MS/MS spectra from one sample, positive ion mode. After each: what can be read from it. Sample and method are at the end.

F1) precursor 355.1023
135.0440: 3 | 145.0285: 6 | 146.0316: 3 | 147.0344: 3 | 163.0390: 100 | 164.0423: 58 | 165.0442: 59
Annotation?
Chlorogenic Acid, O=C(C=Cc1ccc(O)c(O)c1)OC1CC(O)(C(=O)O)CC(O)C1O or a close isomer (C16H18O9, [M+H]+). Some main peaks are unassigned, so the spectrum may be mixed. It comes off at 3.7 min.

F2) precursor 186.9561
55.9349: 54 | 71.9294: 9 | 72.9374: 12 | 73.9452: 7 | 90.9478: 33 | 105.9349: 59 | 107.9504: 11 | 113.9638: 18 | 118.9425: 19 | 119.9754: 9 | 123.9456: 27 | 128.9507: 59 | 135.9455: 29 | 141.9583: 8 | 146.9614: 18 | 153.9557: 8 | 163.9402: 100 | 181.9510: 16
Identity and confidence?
Reads as inorganic or metal-containing ion. (p = 0.80). It comes off at 3.8 min.

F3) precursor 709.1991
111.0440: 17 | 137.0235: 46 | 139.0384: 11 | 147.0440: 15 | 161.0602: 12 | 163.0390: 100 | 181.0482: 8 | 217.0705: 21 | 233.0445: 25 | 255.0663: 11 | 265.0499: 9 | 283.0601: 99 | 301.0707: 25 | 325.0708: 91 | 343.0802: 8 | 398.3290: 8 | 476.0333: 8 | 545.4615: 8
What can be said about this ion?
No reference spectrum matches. Formula candidates: C33H33N4O14+, score 0.11. Small ions: 111.0440 C6H7O2+. It comes off at 3.9 min.

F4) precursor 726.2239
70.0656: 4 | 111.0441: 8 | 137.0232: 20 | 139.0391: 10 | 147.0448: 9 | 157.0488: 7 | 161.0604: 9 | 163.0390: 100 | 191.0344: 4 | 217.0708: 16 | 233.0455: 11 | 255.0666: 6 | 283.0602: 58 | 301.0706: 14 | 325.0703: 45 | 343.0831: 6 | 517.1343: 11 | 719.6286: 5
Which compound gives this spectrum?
Tentative composition C32H40NO18+. (p = 0.62). It comes off at 4.0 min.
Peaks: 517.1343 C25H25O12+ | 325.0703 C18H13O6+ | 301.0706 C16H13O6+ | 283.0602 C16H11O5+ | 233.0455 C12H9O5+ | 217.0708 C9H13O6+ | 191.0344 C10H7O4+ | 163.0390 C9H7O3+ | 161.0604 C10H9O2+ | 157.0488 C7H9O4+ | 147.0448 C9H7O2+ | 139.0391 C7H7O3+ | 137.0232 C7H5O3+ | 111.0441 C6H7O2+

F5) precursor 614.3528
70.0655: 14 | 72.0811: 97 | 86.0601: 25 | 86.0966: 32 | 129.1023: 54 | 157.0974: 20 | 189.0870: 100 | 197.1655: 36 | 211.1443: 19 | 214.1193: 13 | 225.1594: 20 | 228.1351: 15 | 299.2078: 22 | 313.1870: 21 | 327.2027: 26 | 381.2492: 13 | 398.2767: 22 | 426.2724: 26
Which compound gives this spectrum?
Likely formula C27H47N7O9 ([M+H]+, ion C27H48N7O9+). (p = 0.87). It comes off at 4.0 min.
Peaks: 398.2767 C19H36N5O4+ | 327.2027 C15H27N4O4+ | 313.1870 C14H25N4O4+ | 299.2078 C14H27N4O3+ | 228.1351 C10H18N3O3+ | 225.1594 C12H21N2O2+ | 214.1193 C9H16N3O3+ | 211.1443 C11H19N2O2+ | 197.1655 C11H21N2O+ | 189.0870 C7H13N2O4+ | 157.0974 C7H13N2O2+ | 129.1023 C6H13N2O+ | 86.0966 C5H12N+ | 86.0601 C4H8NO+ | 72.0811 C4H10N+ | 70.0655 C4H8N+

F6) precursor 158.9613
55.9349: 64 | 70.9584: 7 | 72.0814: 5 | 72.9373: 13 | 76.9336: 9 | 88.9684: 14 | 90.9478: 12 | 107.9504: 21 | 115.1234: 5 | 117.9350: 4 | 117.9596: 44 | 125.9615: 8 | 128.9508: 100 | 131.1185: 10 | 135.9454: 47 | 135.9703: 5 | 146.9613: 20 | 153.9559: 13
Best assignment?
Reads as inorganic or metal-containing ion. (p = 0.80). It comes off at 4.1 min.

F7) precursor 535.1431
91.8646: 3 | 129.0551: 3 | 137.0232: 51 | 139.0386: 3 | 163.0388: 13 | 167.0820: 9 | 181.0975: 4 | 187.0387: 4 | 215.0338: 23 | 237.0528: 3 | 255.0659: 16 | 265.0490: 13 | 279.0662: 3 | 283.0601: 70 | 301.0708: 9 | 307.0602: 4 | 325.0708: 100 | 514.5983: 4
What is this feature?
Tentative composition C25H27O13+. A better scan would help confirm this. (p = 0.63). It comes off at 4.2 min.
Peaks: 325.0708 C18H13O6+ | 301.0708 C16H13O6+ | 283.0601 C16H11O5+ | 265.0490 C16H9O4+ | 255.0659 C15H11O4+ | 215.0338 C12H7O4+ | 163.0388 C9H7O3+ | 137.0232 C7H5O3+

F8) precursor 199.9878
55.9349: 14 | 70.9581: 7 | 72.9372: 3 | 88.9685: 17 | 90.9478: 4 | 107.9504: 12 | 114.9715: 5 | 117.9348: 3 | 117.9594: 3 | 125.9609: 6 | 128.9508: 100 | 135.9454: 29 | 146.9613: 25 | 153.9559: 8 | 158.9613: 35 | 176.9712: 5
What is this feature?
Reads as inorganic or metal-containing ion. (p = 0.80). It comes off at 4.2 min.

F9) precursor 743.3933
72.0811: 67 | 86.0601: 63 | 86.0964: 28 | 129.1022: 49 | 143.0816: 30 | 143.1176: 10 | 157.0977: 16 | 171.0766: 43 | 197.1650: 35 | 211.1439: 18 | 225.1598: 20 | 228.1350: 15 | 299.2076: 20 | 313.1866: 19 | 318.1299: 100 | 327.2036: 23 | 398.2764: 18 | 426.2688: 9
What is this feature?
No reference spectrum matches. Formula: undetermined. Small ions: 171.0766 C7H11N2O3+, 157.0977 C7H13N2O2+, 143.1176 C7H15N2O+, 143.0816 C6H11N2O2+, 129.1022 C6H13N2O+, 86.0964 C5H12N+, 86.0601 C4H8NO+, 72.0811 C4H10N+. Commonly read as 86.0964 (leucine or isoleucine immonium), though other structures fit. It comes off at 4.3 min.

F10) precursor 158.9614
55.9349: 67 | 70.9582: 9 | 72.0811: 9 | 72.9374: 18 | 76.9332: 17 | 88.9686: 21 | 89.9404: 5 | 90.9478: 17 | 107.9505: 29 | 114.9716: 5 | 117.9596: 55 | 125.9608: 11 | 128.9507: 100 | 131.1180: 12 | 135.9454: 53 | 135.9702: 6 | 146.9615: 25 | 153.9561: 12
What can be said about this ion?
Reads as inorganic or metal-containing ion. (p = 0.80). It comes off at 4.5 min.

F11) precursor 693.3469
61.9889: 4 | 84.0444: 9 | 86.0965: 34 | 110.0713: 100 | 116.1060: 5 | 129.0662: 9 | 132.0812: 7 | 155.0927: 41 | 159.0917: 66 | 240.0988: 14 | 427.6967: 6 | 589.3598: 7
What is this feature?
Tentative composition C33H45N10O7+. (p = 0.53). It comes off at 4.5 min.
Peaks: 589.3598 C32H45N8O3+ | 159.0917 C10H11N2+ | 155.0927 C6H11N4O+ | 132.0812 C9H10N+ | 129.0662 C5H9N2O2+ | 110.0713 C5H8N3+ | 86.0965 C5H12N+ | 84.0444 C4H6NO+

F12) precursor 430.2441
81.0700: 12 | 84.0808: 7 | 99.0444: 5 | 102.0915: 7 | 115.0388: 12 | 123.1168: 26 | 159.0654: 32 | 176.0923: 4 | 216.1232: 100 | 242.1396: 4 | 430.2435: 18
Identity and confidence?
Likely COC(=O)CCC(=O)OCCN1C(C)(C)CC(OC(=O)CCC(=O)OC)CC1(C)C (C21H35NO8, [M+H]+). (p = 0.78). It comes off at 4.6 min.
Peaks: 430.2435 C21H36NO8+ (precursor) | 216.1232 C10H18NO4+ | 159.0654 C7H11O4+ | 123.1168 C9H15+ | 115.0388 C5H7O3+ | 102.0915 C5H12NO+ | 99.0444 C5H7O2+ | 84.0808 C5H10N+ tetrahydropyridinium (piperidine type) | 81.0700 C6H9+
Ranked candidates for C21H35NO8 [M+H]+: COC(=O)CCC(=O)OCCN1C(C)(C)CC(OC(=O)CCC(=O)OC)CC1(C)C, p=0.78 | not listed, p=0.22

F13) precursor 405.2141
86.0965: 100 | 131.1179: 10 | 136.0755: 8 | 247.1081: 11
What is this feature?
Likely formula C20H28N4O5 ([M+H]+, ion C20H29N4O5+). (p = 0.78). It comes off at 4.6 min.
Peaks: 247.1081 C13H15N2O3+ | 136.0755 C8H10NO+ | 131.1179 C6H15N2O+ | 86.0965 C5H12N+

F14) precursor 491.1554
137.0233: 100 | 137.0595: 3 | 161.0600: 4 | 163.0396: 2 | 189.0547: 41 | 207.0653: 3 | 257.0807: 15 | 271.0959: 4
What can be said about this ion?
Tentative composition C24H27O11+. (p = 0.75). It comes off at 4.6 min.
Peaks: 257.0807 C15H13O4+ | 189.0547 C11H9O3+ | 137.0233 C7H5O3+

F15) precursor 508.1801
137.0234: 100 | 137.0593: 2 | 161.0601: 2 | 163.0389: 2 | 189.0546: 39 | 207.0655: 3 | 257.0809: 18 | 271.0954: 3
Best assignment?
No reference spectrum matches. Formula candidates: C24H30NO11+, score 0.25. It comes off at 4.6 min.

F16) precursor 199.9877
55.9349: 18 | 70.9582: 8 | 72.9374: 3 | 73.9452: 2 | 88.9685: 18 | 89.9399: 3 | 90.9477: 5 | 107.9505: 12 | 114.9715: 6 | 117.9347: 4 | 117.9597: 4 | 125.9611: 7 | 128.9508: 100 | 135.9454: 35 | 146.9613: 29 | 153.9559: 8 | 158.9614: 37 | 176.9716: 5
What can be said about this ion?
Reads as inorganic or metal-containing ion. (p = 0.80). It comes off at 4.8 min.

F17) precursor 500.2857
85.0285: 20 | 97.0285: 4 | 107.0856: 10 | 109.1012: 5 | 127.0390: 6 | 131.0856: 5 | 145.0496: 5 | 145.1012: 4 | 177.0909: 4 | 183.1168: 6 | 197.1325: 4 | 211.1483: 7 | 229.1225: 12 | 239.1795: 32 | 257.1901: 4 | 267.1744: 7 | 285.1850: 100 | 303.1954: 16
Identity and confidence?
Likely formula C25H38O9 ([M+NH4]+, ion C25H42NO9+). Some main peaks are unassigned, so the spectrum may be mixed. It comes off at 5.2 min.

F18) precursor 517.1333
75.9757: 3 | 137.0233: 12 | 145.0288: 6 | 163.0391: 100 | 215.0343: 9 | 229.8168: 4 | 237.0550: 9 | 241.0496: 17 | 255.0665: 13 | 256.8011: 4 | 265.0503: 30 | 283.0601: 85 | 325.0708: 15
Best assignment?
Tentatively Isochlorogenic acid A, O=C(C=Cc1ccc(O)c(O)c1)OC1CC(O)(C(=O)O)CC(OC(=O)C=Cc2ccc(O)c(O)c2)C1O or a related isomer (C25H24O12, [M+H]+). (p = 0.66). It comes off at 5.2 min.
Peaks: 325.0708 C18H13O6+ | 283.0601 C16H11O5+ | 265.0503 C16H9O4+ | 241.0496 C14H9O4+ | 237.0550 C15H9O3+ | 215.0343 C12H7O4+ | 163.0391 C9H7O3+ | 145.0288 C9H5O2+ | 137.0233 C7H5O3+
Ranked candidates for C25H24O12 [M+H]+: O=C(C=Cc1ccc2c(c1)OC(=O)CC(c1ccc(O)c(O)c1)O2)OC1CC(O)(C(=O)O)CC(O)C1O (in silico), p=0.08 | Cynarin, O=C(C=Cc1ccc(O)c(O)c1)OC1CC(OC(=O)C=Cc2ccc(O)c(O)c2)(C(=O)O)CC(O)C1O, p=0.07 | 3,4-di-O-caffeoylquinic acid, O=C(C=Cc1ccc(O)c(O)c1)OC1CC(O)(C(=O)O)CC(O)C1OC(=O)C=Cc1ccc(O)c(O)c1, p=0.06 | Isochlorogenic acid A, O=C(C=Cc1ccc(O)c(O)c1)OC1CC(O)(C(=O)O)CC(OC(=O)C=Cc2ccc(O)c(O)c2)C1O, p=0.05 | not listed, p=0.74

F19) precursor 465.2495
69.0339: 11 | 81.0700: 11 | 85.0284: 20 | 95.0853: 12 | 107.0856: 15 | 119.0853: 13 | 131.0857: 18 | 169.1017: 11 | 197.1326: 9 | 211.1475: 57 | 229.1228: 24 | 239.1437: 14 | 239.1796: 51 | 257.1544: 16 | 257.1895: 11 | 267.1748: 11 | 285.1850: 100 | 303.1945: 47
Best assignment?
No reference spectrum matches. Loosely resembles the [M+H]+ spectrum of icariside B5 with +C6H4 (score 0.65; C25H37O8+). Formula candidates: C26H33N4O4+, score 0.49; C25H37O8+, score 0.20. Small ions: 169.1017 C13H13+, 131.0857 C10H11+, 119.0853 C9H11+, 107.0856 C8H11+, 95.0853 C7H11+, 85.0284 C4H5O2+, 81.0700 C6H9+, 69.0339 C4H5O+. It comes off at 5.2 min.

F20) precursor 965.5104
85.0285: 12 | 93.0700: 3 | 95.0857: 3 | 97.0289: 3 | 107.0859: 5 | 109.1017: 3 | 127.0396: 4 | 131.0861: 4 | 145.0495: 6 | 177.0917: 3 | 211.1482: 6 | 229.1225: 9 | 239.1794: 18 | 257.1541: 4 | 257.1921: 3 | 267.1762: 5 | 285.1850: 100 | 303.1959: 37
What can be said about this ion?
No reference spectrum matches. Formula: undetermined. Small ions: 145.0495 C6H9O4+, 107.0859 C8H11+, 85.0285 C4H5O2+. It comes off at 5.2 min.

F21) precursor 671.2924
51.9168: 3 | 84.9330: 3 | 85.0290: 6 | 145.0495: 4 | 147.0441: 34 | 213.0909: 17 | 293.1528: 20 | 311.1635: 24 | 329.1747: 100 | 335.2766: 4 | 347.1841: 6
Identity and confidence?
Tentative composition C32H47O15+. A better scan would help confirm this. (p = 0.89). It comes off at 5.2 min.
Peaks: 329.1747 C20H25O4+ | 311.1635 C20H23O3+ | 293.1528 C20H21O2+ | 213.0909 C14H13O2+ | 147.0441 C9H7O2+ | 145.0495 C6H9O4+ | 85.0290 C4H5O2+

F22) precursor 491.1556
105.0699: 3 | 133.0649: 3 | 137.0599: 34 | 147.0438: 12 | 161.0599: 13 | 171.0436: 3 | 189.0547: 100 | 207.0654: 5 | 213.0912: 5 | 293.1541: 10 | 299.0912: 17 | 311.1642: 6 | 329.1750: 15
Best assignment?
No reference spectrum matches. Formula candidates: C24H27O11+, score 0.73; C25H31O6S2+, score 0.09. Assuming C24H27O11+: fragments: 329.1750 C20H25O4+, 311.1642 C20H23O3+, 299.0912 C17H15O5+, 293.1541 C20H21O2+, 213.0912 C14H13O2+, 207.0654 C11H11O4+, 189.0547 C11H9O3+, 161.0599 C10H9O2+, 147.0438 C9H7O2+, 137.0599 C8H9O2+. It comes off at 5.6 min.

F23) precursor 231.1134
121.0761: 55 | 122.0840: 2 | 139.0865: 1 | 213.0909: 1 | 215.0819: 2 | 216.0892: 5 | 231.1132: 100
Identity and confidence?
Likely formula C13H14N2O2 ([M+H]+, ion C13H15N2O2+). (p = 0.87). It comes off at 5.7 min.
Peaks: 231.1132 C13H15N2O2+ (precursor) | 121.0761 C7H9N2+

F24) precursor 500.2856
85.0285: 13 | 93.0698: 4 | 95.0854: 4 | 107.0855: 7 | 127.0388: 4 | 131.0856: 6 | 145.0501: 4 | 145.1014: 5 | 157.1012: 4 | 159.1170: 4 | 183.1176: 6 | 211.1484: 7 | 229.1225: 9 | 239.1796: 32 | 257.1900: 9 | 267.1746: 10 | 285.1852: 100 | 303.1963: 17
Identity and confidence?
Likely formula C25H38O9 ([M+NH4]+, ion C25H42NO9+). Some main peaks are unassigned, so the spectrum may be mixed. It comes off at 5.7 min.

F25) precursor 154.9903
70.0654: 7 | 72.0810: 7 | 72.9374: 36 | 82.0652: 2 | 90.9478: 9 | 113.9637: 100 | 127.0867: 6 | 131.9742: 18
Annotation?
Reads as inorganic or metal-containing ion. (p = 0.80). It comes off at 5.8 min.

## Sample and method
Listed for the study as a whole: 1206781|Paenibacillus alvei, 1406|Paenibacillus polymyxa, 1087481|Paenibacillus peoriae
Acquired on: Q Exactive
Sample metadata: method: C18 positive mode Q Exactive; treatment: uninoculated control; extract: methanol-water 1:1; material: spent coffee grounds; time: 0 days
Project: Paenibacillus in spent coffee grounds
Repository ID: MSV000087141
